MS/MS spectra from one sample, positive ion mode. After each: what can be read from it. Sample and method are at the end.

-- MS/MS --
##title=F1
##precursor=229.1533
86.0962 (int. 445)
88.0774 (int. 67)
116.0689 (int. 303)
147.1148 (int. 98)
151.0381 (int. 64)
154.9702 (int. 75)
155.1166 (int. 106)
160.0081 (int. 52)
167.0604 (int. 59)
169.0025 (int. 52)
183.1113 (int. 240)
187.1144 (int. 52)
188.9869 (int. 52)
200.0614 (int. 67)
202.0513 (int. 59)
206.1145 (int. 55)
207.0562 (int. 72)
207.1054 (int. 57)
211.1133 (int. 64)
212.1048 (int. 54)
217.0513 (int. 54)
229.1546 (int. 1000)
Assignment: Ion formula probably C11H21N2O3+. RT = 115 s

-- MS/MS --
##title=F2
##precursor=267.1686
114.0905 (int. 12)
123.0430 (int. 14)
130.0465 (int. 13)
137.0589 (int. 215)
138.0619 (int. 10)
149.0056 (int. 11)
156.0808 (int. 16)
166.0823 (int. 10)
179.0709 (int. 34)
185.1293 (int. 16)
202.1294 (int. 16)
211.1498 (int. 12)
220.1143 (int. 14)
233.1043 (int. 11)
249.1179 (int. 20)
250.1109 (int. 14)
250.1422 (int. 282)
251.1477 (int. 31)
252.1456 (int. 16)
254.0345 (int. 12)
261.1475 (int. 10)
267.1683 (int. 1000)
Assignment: [M+H]+ of C14H22N2O3; best candidate, uncertain: COc1cc(CCC(=O)NCCCCN)ccc1O. RT = 120 s.
Structure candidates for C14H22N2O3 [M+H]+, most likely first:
COc1cc(CCC(=O)NCCCCN)ccc1O: 0.64
not listed: 0.36
Peaks:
267.1683: precursor
250.1422: C14H20NO3+ (loss of NH3)
185.1293: C9H17N2O2+ (loss of C5H6O)
179.0709: C10H11O3+ (loss of C4H12N2)
156.0808: C11H10N+
137.0589: C8H9O2+
123.0430: C7H7O2+
114.0905: C6H12NO+

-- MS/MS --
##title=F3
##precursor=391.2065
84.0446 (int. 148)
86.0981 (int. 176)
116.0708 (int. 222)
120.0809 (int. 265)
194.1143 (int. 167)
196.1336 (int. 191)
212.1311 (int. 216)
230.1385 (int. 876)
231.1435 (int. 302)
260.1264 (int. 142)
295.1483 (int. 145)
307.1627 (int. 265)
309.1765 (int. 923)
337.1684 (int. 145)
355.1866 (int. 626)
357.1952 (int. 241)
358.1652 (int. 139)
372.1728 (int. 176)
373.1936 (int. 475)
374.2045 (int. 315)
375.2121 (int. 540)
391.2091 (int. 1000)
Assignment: C17H31N2O8+; most likely C17H30N2O8 as [M+H]+. No structure assigned. This scan alone may not settle the call. RT = 122 s.
Peaks:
374.2045: C17H30N2O7+•
355.1866: C17H27N2O6+ (loss of 2 H2O)
295.1483: C11H23N2O7+ (loss of C6H8O)
260.1264: C15H18NO3+
230.1385: C11H20NO4+
212.1311: C14H16N2+•
196.1336: C11H18NO2+
120.0809: C8H10N+
116.0708: C5H10NO2+
84.0446: C4H6NO+

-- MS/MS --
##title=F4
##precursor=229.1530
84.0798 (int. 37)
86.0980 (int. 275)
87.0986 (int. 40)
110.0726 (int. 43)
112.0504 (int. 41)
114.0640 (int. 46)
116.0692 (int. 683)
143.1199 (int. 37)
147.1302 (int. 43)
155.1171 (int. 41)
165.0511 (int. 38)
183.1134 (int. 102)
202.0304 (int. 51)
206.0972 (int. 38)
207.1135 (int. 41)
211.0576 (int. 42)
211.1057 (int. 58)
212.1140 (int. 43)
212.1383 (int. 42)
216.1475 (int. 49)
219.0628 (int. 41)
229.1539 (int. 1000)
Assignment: The ion is C11H21N2O3+. This scan alone may not settle the call. RT = 117 s

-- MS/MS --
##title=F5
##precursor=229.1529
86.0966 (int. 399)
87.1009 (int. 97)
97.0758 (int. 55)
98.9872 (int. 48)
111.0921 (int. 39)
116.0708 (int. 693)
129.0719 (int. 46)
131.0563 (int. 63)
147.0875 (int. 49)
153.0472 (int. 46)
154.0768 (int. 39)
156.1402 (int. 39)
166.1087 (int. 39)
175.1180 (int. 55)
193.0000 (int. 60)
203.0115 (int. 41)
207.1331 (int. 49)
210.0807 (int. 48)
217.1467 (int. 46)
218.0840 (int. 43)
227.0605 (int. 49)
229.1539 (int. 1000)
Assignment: Ion formula probably C11H21N2O3+. Likely class: Carboxylic acids and derivatives. RT = 120 s.
Structure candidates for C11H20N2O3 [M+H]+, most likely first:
H-Ile-Pro-OH, CCC(C)C(N)C(=O)N1CCCC1C(=O)O: 0.14
Leucylproline, CC(C)CC(N)C(=O)N1CCCC1C(=O)O: 0.08
not listed: 0.78
Peaks:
229.1539: precursor
116.0708: C5H10NO2+
111.0921: C6H11N2+
97.0758: C5H9N2+
86.0966: C5H12N+

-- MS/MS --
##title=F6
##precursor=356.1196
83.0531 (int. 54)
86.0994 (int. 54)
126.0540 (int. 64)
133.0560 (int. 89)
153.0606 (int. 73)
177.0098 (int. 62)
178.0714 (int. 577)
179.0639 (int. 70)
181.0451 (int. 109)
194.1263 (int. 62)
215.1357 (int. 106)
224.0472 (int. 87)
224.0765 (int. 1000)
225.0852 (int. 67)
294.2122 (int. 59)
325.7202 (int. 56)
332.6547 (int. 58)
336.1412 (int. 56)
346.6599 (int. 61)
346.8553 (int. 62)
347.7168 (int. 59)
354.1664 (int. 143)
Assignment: C13H18N5O7+; most likely C13H17N5O7 as [M+H]+. No structure assigned. RT = 117 s.
Structure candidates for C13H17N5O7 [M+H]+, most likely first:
CC(Nc1nc(O)c2ncn(C3OC(CO)C(O)C3O)c2n1)C(=O)O: 0.43
not listed: 0.57
Peaks:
181.0451: C4H9N2O6+
126.0540: C6H8NO2+

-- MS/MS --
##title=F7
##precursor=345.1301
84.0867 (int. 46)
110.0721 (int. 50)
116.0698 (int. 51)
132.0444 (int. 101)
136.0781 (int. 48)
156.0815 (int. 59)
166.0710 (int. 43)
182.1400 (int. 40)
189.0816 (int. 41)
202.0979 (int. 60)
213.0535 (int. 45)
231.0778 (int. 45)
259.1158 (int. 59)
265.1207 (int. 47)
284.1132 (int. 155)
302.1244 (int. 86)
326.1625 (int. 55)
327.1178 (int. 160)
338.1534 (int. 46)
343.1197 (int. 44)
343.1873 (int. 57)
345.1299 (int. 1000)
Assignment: Neutral losses: HNCO to 302.1244. Small ions: 116.0698 C5H10NO2+. Candidate ion formulas, none certain: C14H21N2O8+, score 0.12. RT = 120 s

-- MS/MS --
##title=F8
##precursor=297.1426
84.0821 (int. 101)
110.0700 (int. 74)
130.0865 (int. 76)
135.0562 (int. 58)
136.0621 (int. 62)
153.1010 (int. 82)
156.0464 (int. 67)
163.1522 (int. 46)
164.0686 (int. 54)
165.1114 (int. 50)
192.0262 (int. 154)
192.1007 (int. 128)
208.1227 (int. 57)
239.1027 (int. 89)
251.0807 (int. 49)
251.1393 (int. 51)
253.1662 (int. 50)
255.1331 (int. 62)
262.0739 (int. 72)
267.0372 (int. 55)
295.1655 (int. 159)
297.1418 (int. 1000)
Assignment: Neutral losses: C2H2O to 255.1331, CH2O2 to 251.1393. Small ions: 130.0865 C6H12NO2+. RT = 114 s

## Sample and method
Source: Mus musculus
Acquired on: maXis
Study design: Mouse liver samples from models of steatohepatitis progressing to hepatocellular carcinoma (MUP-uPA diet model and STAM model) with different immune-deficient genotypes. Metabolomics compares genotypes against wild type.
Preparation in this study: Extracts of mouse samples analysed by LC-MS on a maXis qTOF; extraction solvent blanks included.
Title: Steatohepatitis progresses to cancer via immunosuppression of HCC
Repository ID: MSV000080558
